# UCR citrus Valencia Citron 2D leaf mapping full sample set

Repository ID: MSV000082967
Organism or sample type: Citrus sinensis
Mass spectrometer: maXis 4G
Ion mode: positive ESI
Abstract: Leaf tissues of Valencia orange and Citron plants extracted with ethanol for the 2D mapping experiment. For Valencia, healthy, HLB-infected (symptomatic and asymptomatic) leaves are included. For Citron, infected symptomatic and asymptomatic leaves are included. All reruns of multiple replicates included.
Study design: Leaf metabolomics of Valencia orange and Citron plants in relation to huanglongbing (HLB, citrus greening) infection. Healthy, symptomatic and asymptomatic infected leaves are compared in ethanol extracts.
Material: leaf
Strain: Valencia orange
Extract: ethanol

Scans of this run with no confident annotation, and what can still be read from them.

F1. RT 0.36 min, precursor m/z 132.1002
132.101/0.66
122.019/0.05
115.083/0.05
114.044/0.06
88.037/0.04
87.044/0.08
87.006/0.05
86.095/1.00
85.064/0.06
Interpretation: Mass differences fit CH2O2 to 86.095. Fragments with one fitting formula: 87.044 C4H7O2+, 86.095 C5H12N+. Possible markers: 86.095 (leucine or isoleucine immonium).

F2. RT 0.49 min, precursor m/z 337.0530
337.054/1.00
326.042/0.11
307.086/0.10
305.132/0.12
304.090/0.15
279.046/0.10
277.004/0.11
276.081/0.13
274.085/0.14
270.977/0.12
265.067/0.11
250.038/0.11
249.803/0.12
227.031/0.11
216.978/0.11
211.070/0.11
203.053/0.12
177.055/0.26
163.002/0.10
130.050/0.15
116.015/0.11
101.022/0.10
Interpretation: Composition C13H14NaO9+; not identified further. This ion alone may not settle the call.

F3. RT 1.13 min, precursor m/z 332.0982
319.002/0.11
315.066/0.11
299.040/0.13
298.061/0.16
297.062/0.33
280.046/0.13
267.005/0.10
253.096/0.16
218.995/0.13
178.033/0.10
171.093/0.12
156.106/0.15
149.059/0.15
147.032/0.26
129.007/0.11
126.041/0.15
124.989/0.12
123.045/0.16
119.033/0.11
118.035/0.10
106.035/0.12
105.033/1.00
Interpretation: Composition C13H18NO9+; not identified further. A better scan would help confirm this.

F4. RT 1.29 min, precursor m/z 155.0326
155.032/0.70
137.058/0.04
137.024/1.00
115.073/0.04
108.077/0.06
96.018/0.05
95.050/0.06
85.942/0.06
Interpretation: Tentative formulas, best first: C7H7O4+ 0.92. The first would be C7H6O4 as [M+H]+.

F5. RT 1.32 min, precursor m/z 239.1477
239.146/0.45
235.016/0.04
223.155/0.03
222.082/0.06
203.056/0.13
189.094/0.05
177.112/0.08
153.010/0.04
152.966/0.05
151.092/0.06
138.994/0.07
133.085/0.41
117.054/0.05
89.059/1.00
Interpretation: [M+H]+ of C10H22O6; best candidate, uncertain: pentaethylene glycol, OCCOCCOCCOCCOCCO. (p = 0.68).
Peaks: 89.059: C4H9O2+; 117.054: C5H9O3+; 133.085: C6H13O3+; 177.112: C8H17O4+; 239.146: C10H23O6+ (precursor)
Chance of each structure for C10H22O6 [M+H]+: pentaethylene glycol, OCCOCCOCCOCCOCCO (0.68); other (0.32)

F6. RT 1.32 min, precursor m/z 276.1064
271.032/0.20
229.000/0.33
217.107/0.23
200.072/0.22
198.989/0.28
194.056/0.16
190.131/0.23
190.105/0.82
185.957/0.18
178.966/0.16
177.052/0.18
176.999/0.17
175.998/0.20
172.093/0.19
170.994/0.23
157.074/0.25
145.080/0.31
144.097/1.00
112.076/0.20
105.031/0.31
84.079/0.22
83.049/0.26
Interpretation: Composition C11H18NO7+; not identified further. A better scan would help confirm this.

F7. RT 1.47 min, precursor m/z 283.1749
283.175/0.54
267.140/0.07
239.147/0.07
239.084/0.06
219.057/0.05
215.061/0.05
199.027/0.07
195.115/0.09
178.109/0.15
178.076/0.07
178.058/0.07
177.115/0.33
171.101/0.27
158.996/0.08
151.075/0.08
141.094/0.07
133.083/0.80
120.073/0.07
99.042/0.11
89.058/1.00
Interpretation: Tentative composition C12H27O7+. A better scan would help confirm this. Much of the strong signal is not assigned to this ion.

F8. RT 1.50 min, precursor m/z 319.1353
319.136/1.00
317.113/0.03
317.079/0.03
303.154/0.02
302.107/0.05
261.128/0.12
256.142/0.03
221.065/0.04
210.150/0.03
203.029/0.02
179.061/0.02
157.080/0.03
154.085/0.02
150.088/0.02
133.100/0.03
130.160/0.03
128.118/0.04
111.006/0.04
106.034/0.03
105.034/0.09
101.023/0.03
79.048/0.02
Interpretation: Mass differences fit NH3 to 302.107. Fragments with one fitting formula: 130.160 C8H20N+.
